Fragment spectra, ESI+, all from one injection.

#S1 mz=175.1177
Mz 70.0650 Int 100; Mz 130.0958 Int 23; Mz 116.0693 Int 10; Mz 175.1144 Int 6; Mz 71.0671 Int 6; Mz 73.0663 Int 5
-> [M+H]+ of C6H14N4O2, probably Arginine, NC(N)=NCCCC(N)C(=O)O. Elutes at 14 s.
Assigned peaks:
- 70.0650 C4H8N+
- 116.0693 C5H10NO2+ (*CCCC(N)C(=O)O)
- 130.0958 C5H12N3O+
Structure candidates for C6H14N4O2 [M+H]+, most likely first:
- 0.84 Arginine, NC(N)=NCCCC(N)C(=O)O
- 0.16 none of these

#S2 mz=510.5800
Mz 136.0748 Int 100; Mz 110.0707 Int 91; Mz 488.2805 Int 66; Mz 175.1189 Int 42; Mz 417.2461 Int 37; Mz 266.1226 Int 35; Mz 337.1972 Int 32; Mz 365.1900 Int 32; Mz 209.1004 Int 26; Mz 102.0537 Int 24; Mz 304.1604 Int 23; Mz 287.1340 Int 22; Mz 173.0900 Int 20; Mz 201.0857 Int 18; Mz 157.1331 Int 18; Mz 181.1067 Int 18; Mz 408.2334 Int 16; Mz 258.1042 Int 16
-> Small ions: 173.0900 C7H13N2O3+, 157.1331 C8H17N2O+, 136.0748 C8H10NO+, 102.0537 C4H8NO2+. Often a marker: 136.0748 (tyrosine immonium); isomers are possible. No confident formula. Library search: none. Elutes at 164 s.

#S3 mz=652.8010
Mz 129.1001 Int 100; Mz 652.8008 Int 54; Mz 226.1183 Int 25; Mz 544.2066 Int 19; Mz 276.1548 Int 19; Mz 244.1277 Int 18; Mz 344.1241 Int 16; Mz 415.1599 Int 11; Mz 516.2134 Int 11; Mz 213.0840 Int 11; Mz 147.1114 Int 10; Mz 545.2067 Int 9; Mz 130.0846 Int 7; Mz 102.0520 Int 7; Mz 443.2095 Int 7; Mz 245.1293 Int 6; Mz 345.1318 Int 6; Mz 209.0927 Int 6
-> Small ions: 147.1114 C6H15N2O2+. No confident formula. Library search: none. Elutes at 169 s.

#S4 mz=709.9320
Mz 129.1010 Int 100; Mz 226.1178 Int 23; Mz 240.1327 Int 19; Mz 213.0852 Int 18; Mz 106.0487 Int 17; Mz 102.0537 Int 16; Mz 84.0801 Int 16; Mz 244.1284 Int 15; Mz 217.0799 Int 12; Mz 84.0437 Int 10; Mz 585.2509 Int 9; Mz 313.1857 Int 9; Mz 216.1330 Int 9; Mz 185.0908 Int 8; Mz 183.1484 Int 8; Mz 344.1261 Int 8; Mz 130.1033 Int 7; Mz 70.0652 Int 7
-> Small ions: 106.0487 C3H8NO3+, 102.0537 C4H8NO2+, 84.0801 C5H10N+, 84.0437 C4H6NO+, 70.0652 C4H8N+. Often a marker: 84.0801 (lysine or pipecolate immonium); isomers are possible. No confident formula. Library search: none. Elutes at 178 s.

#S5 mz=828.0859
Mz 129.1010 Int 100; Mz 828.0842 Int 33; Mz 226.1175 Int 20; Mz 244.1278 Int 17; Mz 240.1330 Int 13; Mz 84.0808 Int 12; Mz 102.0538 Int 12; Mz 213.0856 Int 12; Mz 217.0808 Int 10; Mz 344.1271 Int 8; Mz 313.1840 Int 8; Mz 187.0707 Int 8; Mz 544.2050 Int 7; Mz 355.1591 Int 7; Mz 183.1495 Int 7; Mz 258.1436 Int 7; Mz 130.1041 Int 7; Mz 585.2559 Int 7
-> Small ions: 102.0538 C4H8NO2+, 84.0808 C5H10N+. No confident formula. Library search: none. Elutes at 178 s.

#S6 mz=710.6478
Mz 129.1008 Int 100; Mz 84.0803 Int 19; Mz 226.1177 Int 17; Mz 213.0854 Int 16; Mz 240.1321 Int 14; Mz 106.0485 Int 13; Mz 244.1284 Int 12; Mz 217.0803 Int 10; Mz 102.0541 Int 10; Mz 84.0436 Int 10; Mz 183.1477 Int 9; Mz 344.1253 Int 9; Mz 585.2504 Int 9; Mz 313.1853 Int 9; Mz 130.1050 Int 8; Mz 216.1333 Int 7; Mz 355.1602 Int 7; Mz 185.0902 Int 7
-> Small ions: 106.0485 C3H8NO3+, 102.0541 C4H8NO2+, 84.0803 C5H10N+, 84.0436 C4H6NO+. Often a marker: 84.0803 (lysine or pipecolate immonium); isomers are possible. No confident formula. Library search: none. Elutes at 178 s.

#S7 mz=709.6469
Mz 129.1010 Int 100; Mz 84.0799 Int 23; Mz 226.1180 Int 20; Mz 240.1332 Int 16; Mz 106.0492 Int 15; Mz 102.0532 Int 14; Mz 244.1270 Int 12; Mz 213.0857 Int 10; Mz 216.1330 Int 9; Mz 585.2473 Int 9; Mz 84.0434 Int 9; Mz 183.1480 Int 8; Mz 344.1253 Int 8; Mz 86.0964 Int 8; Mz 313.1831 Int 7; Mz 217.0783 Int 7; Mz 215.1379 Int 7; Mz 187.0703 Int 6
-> Small ions: 106.0492 C3H8NO3+, 86.0964 C5H12N+, 84.0799 C5H10N+, 84.0434 C4H6NO+. Often a marker: 84.0799 (lysine or pipecolate immonium); isomers are possible. No confident formula. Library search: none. Elutes at 179 s.

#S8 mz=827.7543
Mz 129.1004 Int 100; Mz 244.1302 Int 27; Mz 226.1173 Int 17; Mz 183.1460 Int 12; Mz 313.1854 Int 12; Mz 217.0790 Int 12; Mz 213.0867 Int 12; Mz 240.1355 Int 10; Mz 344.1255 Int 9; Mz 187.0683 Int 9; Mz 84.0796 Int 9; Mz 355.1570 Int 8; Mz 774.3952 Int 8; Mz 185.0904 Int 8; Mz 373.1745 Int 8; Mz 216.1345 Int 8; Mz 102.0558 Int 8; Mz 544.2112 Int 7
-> Small ions: 84.0796 C5H10N+. No confident formula. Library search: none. Elutes at 179 s.

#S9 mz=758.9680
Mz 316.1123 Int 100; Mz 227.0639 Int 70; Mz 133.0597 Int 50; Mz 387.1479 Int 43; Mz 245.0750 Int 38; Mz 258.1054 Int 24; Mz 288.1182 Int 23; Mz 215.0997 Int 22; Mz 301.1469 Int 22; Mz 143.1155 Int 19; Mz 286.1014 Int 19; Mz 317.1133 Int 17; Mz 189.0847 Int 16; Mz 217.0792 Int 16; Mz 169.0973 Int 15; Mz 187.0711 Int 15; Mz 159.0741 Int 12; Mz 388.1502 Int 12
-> No confident formula. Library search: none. Elutes at 184 s.

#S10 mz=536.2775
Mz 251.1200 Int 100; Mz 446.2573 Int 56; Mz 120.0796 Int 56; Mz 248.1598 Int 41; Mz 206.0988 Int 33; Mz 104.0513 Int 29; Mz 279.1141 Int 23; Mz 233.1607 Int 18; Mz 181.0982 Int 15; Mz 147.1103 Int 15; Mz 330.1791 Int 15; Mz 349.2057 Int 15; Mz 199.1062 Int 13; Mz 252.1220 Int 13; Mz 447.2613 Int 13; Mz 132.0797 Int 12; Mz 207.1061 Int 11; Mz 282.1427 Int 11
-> Small ions: 132.0797 C9H10N+, 120.0796 C8H10N+. Often a marker: 120.0796 (phenylalanine immonium); isomers are possible. No confident formula. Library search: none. Elutes at 221 s.

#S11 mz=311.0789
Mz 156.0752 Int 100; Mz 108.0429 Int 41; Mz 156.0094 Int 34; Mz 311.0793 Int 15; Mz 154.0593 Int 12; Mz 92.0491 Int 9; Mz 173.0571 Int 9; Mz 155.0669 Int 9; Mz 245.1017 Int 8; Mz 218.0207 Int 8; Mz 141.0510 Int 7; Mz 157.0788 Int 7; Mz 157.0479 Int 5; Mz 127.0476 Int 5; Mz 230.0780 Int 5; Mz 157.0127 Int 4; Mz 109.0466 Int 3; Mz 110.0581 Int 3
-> [M+H]+ of C12H14N4O4S, probably Sulfadimethoxine, COc1cc(NS(=O)(=O)c2ccc(N)cc2)nc(OC)n1. Likely class: Benzene and substituted derivatives. Elutes at 228 s.
Assigned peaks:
- 92.0491 C6H6N+ (*c1ccc(N)cc1)
- 108.0429 C6H6NO+
- 154.0593 C6H8N3O2+ (*Nc1cc(OC)nc(OC)n1)
- 156.0094 C6H6NO2S+ (*S(=O)(=O)c1ccc(N)cc1)
- 156.0752 C6H10N3O2+ (*Nc1cc(OC)nc(OC)n1)
- 157.0479 C7H9O4+
- 218.0207 C6H8N3O4S+ (*S(=O)(=O)Nc1cc(OC)nc(OC)n1)
- 245.1017 C12H13N4O2+
- 311.0793 C12H15N4O4S+ (precursor)
Structure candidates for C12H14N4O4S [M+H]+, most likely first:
- 0.79 Sulfadimethoxine, COc1cc(NS(=O)(=O)c2ccc(N)cc2)nc(OC)n1
- 0.09 sulphamoprine, COc1cc(OC)nc(NS(=O)(=O)c2ccc(N)cc2)n1
- 0.05 Sulfadoxine, COc1ncnc(NS(=O)(=O)c2ccc(N)cc2)c1OC
- 0.07 none of these

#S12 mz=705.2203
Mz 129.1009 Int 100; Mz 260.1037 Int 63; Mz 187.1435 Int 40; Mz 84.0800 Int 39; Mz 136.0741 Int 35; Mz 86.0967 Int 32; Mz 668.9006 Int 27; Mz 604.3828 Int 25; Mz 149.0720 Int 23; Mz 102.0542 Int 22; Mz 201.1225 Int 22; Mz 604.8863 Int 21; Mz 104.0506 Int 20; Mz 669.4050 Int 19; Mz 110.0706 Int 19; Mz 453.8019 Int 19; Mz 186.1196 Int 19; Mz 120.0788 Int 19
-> Small ions: 102.0542 C4H8NO2+, 84.0800 C5H10N+. Often a marker: 84.0800 (lysine or pipecolate immonium); isomers are possible. No confident formula. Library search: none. Elutes at 237 s.

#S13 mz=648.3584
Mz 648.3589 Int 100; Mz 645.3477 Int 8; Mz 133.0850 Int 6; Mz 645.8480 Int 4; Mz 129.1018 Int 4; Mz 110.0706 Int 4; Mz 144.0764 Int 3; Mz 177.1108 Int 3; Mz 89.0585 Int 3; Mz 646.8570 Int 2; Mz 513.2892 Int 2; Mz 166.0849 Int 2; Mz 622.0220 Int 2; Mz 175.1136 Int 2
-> Small ions: 129.1018 C6H13N2O+, 89.0585 C4H9O2+. Often a marker: 89.0585 (polyethylene glycol unit); isomers are possible. No confident formula. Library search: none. Elutes at 243 s.

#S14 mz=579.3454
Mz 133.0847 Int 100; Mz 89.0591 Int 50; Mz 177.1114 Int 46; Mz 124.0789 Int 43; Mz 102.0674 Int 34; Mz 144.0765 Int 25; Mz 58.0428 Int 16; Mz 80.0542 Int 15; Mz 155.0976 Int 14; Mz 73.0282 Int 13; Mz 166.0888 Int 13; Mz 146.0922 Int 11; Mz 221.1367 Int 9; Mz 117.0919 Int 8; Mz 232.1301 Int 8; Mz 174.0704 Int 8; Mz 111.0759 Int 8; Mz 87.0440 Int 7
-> Small ions: 89.0591 C4H9O2+, 87.0440 C4H7O2+, 73.0282 C3H5O2+. Often a marker: 89.0591 (polyethylene glycol unit); isomers are possible. No confident formula. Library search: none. Elutes at 259 s.

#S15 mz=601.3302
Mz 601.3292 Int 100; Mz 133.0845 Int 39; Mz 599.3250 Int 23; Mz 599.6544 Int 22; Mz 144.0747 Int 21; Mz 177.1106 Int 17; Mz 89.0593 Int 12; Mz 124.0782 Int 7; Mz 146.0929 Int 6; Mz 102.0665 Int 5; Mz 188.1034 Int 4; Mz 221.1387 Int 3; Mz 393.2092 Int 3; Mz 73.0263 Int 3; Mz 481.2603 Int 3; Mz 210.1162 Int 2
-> Small ions: 144.0747 C5H10N3O2+, 89.0593 C4H9O2+. Often a marker: 89.0593 (polyethylene glycol unit); isomers are possible. No confident formula. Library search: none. Elutes at 260 s.

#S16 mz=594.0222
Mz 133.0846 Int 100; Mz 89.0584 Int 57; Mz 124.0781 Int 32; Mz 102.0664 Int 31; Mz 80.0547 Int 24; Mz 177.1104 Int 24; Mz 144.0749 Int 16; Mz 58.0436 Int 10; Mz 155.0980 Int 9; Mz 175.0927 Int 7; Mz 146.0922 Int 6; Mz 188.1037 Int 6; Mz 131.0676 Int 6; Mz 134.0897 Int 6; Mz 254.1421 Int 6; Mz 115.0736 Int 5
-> Small ions: 144.0749 C5H10N3O2+, 89.0584 C4H9O2+. Often a marker: 89.0584 (polyethylene glycol unit); isomers are possible. No confident formula. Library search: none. Elutes at 261 s.

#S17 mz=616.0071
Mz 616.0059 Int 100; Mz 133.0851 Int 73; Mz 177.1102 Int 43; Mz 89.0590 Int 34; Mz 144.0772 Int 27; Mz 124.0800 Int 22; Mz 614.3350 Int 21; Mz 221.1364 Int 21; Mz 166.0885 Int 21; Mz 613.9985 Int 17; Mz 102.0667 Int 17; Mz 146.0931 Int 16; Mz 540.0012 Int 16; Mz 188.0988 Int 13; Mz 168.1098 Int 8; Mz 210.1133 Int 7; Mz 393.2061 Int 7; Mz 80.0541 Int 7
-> Small ions: 89.0590 C4H9O2+. Often a marker: 89.0590 (polyethylene glycol unit); isomers are possible. No confident formula. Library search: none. Elutes at 262 s.

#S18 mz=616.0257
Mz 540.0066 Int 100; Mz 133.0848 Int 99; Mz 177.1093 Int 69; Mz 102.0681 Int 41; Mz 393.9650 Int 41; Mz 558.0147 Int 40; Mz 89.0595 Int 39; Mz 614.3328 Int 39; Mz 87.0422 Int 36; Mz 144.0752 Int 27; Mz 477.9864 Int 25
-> Small ions: 144.0752 C5H10N3O2+, 89.0595 C4H9O2+. Often a marker: 89.0595 (polyethylene glycol unit); isomers are possible. No confident formula. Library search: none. Elutes at 263 s.

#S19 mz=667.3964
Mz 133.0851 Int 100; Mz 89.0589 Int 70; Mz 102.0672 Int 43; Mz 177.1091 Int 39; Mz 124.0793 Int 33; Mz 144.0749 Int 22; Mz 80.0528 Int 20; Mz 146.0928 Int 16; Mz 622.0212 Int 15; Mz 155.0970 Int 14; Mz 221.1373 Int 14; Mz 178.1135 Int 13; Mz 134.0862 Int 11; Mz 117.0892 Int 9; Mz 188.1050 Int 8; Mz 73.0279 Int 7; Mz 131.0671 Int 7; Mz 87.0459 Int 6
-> Small ions: 144.0749 C5H10N3O2+, 89.0589 C4H9O2+, 73.0279 C3H5O2+. Often a marker: 89.0589 (polyethylene glycol unit); isomers are possible. No confident formula. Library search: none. Elutes at 266 s.

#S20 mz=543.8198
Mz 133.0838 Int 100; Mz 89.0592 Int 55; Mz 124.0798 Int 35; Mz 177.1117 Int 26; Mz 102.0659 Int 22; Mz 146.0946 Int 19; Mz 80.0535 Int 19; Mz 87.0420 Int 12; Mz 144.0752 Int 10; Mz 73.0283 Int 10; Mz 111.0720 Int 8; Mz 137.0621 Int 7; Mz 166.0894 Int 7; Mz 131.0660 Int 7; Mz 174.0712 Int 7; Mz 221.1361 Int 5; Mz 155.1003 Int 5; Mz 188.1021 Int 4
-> Small ions: 144.0752 C5H10N3O2+, 89.0592 C4H9O2+, 73.0283 C3H5O2+. Often a marker: 89.0592 (polyethylene glycol unit); isomers are possible. No confident formula. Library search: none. Elutes at 270 s.

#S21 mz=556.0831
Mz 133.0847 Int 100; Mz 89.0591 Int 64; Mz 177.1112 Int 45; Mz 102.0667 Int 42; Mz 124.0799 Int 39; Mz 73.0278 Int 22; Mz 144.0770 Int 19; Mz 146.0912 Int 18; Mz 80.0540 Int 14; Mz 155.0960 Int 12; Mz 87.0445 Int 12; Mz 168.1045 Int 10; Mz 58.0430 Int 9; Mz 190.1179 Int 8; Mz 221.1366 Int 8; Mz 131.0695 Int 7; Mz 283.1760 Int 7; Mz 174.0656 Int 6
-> Small ions: 131.0695 C6H11O3+, 89.0591 C4H9O2+, 73.0278 C3H5O2+. Often a marker: 89.0591 (polyethylene glycol unit); isomers are possible. No confident formula. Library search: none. Elutes at 271 s.

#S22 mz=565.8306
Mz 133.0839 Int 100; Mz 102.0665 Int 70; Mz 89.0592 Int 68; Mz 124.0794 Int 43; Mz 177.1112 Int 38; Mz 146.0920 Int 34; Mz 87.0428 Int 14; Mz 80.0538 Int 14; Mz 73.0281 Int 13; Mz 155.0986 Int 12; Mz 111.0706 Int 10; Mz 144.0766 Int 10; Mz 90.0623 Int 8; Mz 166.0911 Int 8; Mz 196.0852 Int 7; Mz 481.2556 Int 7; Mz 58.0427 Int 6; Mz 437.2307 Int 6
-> Small ions: 89.0592 C4H9O2+, 87.0428 C4H7O2+, 73.0281 C3H5O2+. Often a marker: 89.0592 (polyethylene glycol unit); isomers are possible. No confident formula. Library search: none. Elutes at 271 s.

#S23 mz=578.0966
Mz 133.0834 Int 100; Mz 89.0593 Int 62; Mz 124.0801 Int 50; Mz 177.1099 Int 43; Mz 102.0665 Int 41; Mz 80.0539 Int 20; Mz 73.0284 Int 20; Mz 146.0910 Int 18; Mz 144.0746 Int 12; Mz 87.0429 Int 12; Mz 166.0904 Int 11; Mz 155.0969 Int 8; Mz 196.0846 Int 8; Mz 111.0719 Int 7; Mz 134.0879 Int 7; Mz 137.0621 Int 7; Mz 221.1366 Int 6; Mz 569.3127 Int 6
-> Small ions: 89.0593 C4H9O2+, 87.0429 C4H7O2+, 73.0284 C3H5O2+. Often a marker: 89.0593 (polyethylene glycol unit); isomers are possible. No confident formula. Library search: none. Elutes at 272 s.

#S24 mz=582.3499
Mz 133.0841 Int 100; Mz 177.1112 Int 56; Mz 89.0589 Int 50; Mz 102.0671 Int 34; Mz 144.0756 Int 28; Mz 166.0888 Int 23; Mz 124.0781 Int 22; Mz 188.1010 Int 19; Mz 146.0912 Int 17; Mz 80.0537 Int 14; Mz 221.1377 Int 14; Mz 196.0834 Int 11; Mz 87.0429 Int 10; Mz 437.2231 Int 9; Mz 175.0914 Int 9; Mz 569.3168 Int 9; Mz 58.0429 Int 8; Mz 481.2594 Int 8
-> Small ions: 89.0589 C4H9O2+, 87.0429 C4H7O2+. Often a marker: 89.0589 (polyethylene glycol unit); isomers are possible. No confident formula. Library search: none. Elutes at 273 s.

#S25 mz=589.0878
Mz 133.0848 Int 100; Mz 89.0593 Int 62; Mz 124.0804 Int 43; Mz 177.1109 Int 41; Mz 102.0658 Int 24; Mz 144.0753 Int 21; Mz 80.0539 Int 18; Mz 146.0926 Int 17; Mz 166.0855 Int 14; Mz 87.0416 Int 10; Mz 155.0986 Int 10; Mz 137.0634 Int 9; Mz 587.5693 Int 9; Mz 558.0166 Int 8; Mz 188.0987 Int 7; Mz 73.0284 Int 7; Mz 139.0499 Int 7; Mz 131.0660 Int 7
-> Small ions: 144.0753 C5H10N3O2+, 89.0593 C4H9O2+, 73.0284 C3H5O2+. Often a marker: 89.0593 (polyethylene glycol unit); isomers are possible. No confident formula. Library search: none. Elutes at 273 s.

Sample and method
Organism: Homo sapiens
Instrument: impact
Study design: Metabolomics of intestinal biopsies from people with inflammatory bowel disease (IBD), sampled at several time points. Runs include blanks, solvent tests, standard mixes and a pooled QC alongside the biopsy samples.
Clinical group: inflammatory bowel disease
Material: intestinal biopsy
